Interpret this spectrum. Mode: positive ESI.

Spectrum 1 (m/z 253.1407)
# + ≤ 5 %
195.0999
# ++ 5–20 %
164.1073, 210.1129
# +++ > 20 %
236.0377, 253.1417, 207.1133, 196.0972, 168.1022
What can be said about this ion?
Best ion formula, uncertain: C12H22NaO4+. This scan alone may not settle the call. Some main peaks are unassigned, so the spectrum may be mixed. Elutes at 612 s.

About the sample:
Source given for the study: C57BL/6
Instrument: Q-Exactive
Study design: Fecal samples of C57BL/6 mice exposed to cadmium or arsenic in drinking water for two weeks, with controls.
Method: nanoLC Q-Exactive positive DDA
Data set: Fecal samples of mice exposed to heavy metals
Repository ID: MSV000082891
